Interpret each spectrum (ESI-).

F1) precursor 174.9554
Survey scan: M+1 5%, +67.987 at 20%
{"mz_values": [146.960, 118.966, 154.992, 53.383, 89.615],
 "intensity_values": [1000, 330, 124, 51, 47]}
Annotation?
Likely inorganic or metal-containing ion. Elutes at 6.5 min. CE 30.

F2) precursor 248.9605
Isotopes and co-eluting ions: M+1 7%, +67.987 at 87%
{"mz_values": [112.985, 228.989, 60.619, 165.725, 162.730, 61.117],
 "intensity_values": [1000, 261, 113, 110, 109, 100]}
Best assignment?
Probably not a sample metabolite as such: salt cluster ion, C4O4F6Na-. Elutes at 6.5 min. CE 30.

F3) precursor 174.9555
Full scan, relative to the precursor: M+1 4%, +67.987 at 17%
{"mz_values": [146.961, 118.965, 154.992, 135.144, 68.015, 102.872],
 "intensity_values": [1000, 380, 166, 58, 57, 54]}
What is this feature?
Likely inorganic or metal-containing ion. Elutes at 6.8 min. CE 30.

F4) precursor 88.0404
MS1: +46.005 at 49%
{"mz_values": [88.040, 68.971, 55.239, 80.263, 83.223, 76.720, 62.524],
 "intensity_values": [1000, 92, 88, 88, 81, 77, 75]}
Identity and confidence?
Ion formula C3H6NO2-; adduct and structure open. This scan alone may not settle the call. Elutes at 6.9 min. CE 30.

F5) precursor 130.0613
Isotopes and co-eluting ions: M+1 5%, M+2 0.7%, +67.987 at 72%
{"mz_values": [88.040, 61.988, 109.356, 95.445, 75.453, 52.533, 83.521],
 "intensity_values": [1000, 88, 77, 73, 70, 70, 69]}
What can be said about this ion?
Ion C4H8N3O2-, likely [M-H]- of C4H9N3O2; structure open. Likely class: Carboxylic acids and derivatives. Elutes at 6.9 min. CE 30.
Possible structures for C4H9N3O2 [M-H]- (probability): Creatine, CN(CC(=O)O)C(=N)N 24%; 2-carbamimidamidopropanoic acid, CC(NC(=N)N)C(=O)O 12%; not listed 64%
Assigned peaks: 88.040 C3H6NO2- (CH2N2 lost)

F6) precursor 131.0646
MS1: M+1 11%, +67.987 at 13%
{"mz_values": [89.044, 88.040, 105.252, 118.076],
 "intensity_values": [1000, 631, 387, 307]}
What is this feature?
Ion formula C4H8N3O2-; adduct and structure open. What was isolated is the M+1 isotope of that ion. Elutes at 6.9 min. CE 30.

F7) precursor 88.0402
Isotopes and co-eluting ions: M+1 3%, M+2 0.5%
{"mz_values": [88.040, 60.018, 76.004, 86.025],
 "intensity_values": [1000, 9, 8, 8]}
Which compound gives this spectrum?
Ion C3H6NO2-, likely [M-H]- of C3H7NO2; structure open. Elutes at 6.9 min. CE 30.

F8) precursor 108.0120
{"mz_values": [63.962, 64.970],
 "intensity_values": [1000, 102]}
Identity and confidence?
Tentatively Hypotaurine, NCCS(=O)O (C2H7NO2S, [M-H]-). Elutes at 6.9 min. CE 30.
Possible structures for C2H7NO2S [M-H]- (probability): Hypotaurine, NCCS(=O)O 58%; N-methylmethanesulfonamide, CNS(C)(=O)=O 6%; 1-aminoethanesulfinic acid, CC(N)S(=O)O 5%; not listed 31%
Assigned peaks: 64.970 HO2S- (C2H5N lost)

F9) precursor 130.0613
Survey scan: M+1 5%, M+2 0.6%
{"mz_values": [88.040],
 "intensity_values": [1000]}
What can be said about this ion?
Ion C4H8N3O2-, likely [M-H]- of C4H9N3O2; structure open. This scan alone may not settle the call. Elutes at 7.0 min. CE 30.
Possible structures for C4H9N3O2 [M-H]- (probability): Creatine, CN(CC(=O)O)C(=N)N 22%; 2-carbamimidamidopropanoic acid, CC(NC(=N)N)C(=O)O 11%; not listed 67%
Assigned peaks: 88.040 C3H6NO2- (CH2N2 lost)

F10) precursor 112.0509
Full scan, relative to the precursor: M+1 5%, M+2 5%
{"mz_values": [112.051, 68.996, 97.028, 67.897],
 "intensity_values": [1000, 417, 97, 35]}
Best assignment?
Best ion formula, uncertain: C4H6N3O-. Elutes at 7.0 min. CE 30.

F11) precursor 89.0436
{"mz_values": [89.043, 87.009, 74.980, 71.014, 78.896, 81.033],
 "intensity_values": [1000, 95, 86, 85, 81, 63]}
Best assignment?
Best ion formula, uncertain: C3H6NO2-. What was isolated is the M+1 isotope of that ion. The spectrum may be mixed. Elutes at 7.0 min. CE 30.

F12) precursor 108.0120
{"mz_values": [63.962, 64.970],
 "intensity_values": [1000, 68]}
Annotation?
Tentatively Hypotaurine, NCCS(=O)O (C2H7NO2S, [M-H]-). This scan alone may not settle the call. Elutes at 7.0 min. CE 30.
Possible structures for C2H7NO2S [M-H]- (probability): Hypotaurine, NCCS(=O)O 54%; N-methylmethanesulfonamide, CNS(C)(=O)=O 5%; 1-aminoethanesulfinic acid, CC(N)S(=O)O 4%; not listed 37%
Assigned peaks: 64.970 HO2S- (C2H5N lost)

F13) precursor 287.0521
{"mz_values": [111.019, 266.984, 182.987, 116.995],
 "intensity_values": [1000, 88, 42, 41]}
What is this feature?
Ion C10H11N2O8-, likely [M-H]- of C10H12N2O8; structure open. Elutes at 7.0 min. CE 30.
Possible structures for C10H12N2O8 [M-H]- (probability): Orotidine, O=C(O)c1cc(=O)[nH]c(=O)n1C1OC(CO)C(O)C1O 19%; not listed 81%
Assigned peaks: 182.987 C2H3N2O8- (C8H8 lost); 116.995 C2HN2O4- (C8H10O4 lost); 111.019 C4H3N2O2- (C6H8O6 lost)

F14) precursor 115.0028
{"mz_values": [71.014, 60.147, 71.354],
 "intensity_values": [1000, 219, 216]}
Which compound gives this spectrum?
Best ion formula, uncertain: C4H3O4-. Another ion of the same compound would help confirm this. Elutes at 7.0 min. CE 30.
Assigned peaks: 71.014 C3H3O2- (CO2 lost)

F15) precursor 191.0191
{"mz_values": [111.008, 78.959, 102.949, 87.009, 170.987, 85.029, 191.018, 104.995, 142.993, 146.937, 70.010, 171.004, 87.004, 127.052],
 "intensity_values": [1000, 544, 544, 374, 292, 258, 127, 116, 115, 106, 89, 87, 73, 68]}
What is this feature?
[M-H]- of C6H8O7; a weak lead is Citric acid, O=C(O)CC(O)(CC(=O)O)C(=O)O or something close to it. The spectrum may be mixed. Elutes at 7.0 min. CE 30.

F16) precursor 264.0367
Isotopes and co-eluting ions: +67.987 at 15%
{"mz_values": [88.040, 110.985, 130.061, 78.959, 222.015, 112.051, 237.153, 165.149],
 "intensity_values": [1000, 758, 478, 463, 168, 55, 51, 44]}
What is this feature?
Formula candidates: C7H11N3O6P- 0.10. Elutes at 7.1 min. CE 30.

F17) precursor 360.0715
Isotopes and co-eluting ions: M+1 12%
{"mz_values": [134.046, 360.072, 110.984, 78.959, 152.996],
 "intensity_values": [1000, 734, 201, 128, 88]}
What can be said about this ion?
[M-H]- of C11H16N5O7P, probably COP(=O)(O)OCC1OC(n2cnc3c(N)ncnc32)C(O)C1O. Likely class: Purine nucleotides. Elutes at 7.1 min. CE 30.
Possible structures for C11H16N5O7P [M-H]- (probability): COP(=O)(O)OCC1OC(n2cnc3c(N)ncnc32)C(O)C1O 72%; COP(=O)(O)OC1C(CO)OC(n2cnc3c(N)ncnc32)C1O 3%; not listed 25%
Assigned peaks: 360.072 C11H15N5O7P- (precursor); 110.984 CH4O4P-; 78.959 O3P- metaphosphate

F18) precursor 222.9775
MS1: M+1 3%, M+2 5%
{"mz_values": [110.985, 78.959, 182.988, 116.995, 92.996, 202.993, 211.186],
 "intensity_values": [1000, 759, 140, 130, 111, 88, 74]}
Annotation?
Likely inorganic or metal-containing ion. Elutes at 7.1 min. CE 30.

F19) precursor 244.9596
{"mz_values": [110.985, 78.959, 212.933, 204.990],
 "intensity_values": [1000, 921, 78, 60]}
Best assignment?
Likely inorganic or metal-containing ion. Elutes at 7.1 min. CE 30.

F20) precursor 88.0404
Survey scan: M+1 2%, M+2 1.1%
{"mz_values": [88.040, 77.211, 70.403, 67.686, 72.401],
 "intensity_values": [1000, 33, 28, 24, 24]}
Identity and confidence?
Ion formula C3H6NO2-; adduct and structure open. This scan alone may not settle the call. Elutes at 7.1 min. CE 30.

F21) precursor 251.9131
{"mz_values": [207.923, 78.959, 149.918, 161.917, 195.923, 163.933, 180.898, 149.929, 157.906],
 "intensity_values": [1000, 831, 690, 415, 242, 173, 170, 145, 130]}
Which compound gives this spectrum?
Likely inorganic or metal-containing ion. Elutes at 7.1 min. CE 30.

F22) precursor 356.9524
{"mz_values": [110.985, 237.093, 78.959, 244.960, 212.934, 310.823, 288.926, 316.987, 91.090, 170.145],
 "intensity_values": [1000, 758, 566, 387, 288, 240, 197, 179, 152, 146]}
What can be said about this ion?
Likely inorganic or metal-containing ion. Elutes at 7.1 min. CE 30.

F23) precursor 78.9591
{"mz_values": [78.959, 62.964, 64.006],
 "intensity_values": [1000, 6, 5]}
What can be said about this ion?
Best ion formula, uncertain: CClO2-. This scan alone may not settle the call. Elutes at 7.2 min. CE 30.

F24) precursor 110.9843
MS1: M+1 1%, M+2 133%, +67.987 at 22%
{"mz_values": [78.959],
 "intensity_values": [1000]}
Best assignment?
Ion CH4O4P-, likely [M-H]- of CH5O4P; structure open. This scan alone may not settle the call. Elutes at 7.2 min. CE 30.
Possible structures for CH5O4P [M-H]- (probability): Methyl dihydrogen phosphate, COP(=O)(O)O 42%; (Hydroxymethyl)phosphonic acid, O=P(O)(O)CO 15%; not listed 43%
Assigned peaks: 78.959 O3P- (CH4O lost)

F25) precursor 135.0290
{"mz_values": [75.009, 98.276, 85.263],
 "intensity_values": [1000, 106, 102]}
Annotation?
Ion formula C4H7O5-; adduct and structure open. Likely class: Organooxygen compounds. This scan alone may not settle the call. The spectrum may be mixed. Elutes at 7.2 min. CE 30.
Assigned peaks: 75.009 C2H3O3- (C2H4O2 lost)

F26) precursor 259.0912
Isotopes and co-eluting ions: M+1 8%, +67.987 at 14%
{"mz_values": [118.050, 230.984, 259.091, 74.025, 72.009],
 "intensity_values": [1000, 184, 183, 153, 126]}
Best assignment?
Formula candidates: C10H15N2O6- 0.11. Elutes at 7.3 min. CE 30.

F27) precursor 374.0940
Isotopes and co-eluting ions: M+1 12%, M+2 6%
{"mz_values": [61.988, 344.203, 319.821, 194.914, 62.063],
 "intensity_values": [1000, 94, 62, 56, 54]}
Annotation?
Best ion formula, uncertain: C11H20NO13-. Elutes at 7.3 min. CE 30.

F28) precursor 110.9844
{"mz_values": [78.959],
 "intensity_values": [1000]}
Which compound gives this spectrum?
Ion CH4O4P-, likely [M-H]- of CH5O4P; structure open. This scan alone may not settle the call. Elutes at 7.3 min. CE 30.
Possible structures for CH5O4P [M-H]- (probability): Methyl dihydrogen phosphate, COP(=O)(O)O 42%; (Hydroxymethyl)phosphonic acid, O=P(O)(O)CO 13%; not listed 45%
Assigned peaks: 78.959 O3P- (CH4O lost)

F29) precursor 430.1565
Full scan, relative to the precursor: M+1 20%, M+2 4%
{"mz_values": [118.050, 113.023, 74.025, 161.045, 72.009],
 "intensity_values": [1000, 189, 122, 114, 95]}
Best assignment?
Best ion formula, uncertain: C15H28NO13-. Elutes at 7.3 min. CE 30.
Assigned peaks: 161.045 C6H9O5-; 118.050 C4H8NO3-; 113.023 C5H5O3-; 74.025 C2H4NO2-; 72.009 C2H2NO2-

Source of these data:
MS platform: Thermo Q Exactive HF hybrid Orbitrap
Study design: HEK293T cells transfected with GFP or SCCPDH-Myc were treated with DMSO or the CF corrector VX-445 to probe the off-target SCCPDH. Untargeted metabolomics tests whether SCCPDH overexpression alters amino acid metabolism and whether VX-445 gives opposite changes.
Run type: pooled QC
Run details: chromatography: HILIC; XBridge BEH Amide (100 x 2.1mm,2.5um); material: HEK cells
Data set: Photoaffinity ligand of Cystic Fibrosis corrector VX-445 identifies SCCPDH as an off-target
